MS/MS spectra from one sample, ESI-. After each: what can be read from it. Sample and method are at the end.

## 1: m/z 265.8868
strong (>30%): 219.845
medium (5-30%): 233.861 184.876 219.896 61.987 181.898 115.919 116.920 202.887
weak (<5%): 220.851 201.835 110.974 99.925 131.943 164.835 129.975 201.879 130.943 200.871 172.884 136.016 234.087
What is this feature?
Reads as inorganic or metal-containing ion. The spectrum may be mixed. Elutes at 12.0 min. CE 40.

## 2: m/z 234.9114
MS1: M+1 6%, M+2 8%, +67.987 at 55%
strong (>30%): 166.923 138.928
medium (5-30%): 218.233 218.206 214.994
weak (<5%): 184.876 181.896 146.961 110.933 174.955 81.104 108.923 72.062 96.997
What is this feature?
Reads as inorganic or metal-containing ion. Elutes at 11.9 min. CE 40.

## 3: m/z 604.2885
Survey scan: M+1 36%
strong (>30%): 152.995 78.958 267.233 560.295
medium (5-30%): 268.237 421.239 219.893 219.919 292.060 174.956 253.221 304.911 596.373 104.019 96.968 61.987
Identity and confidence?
Tentative composition C28H47NO11P-. Elutes at 11.8 min. CE 40.

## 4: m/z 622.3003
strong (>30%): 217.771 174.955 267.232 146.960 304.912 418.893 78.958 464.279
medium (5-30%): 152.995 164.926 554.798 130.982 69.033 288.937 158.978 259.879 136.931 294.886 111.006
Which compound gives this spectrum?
Tentative composition C28H49NO12P-. Another ion of the same compound would help confirm this. Some main peaks are unassigned, so the spectrum may be mixed. The spectrum may be mixed. Elutes at 11.6 min. CE 40.

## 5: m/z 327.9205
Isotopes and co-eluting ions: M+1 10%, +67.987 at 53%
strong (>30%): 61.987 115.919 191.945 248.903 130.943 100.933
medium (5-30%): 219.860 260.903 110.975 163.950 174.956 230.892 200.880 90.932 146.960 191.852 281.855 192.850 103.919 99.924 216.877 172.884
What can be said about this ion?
Reads as inorganic or metal-containing ion. Elutes at 12.0 min. CE 40.

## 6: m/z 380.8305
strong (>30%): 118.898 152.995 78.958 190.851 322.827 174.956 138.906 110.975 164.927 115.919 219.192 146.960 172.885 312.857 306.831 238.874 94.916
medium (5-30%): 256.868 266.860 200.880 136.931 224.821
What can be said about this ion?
Reads as inorganic or metal-containing ion. The spectrum may be mixed. Elutes at 12.0 min. CE 40.

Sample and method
Organism or sample type: Edwardsiella tarda
Acquired on: Agilent 6470A
Material: Bacterial cells
Treatment: exogenous L-arginine
Medium: M9 minimal medium
Time: 5 h
Strain: ATCC 15947
Sample metadata: sample source: Wild-type
Project: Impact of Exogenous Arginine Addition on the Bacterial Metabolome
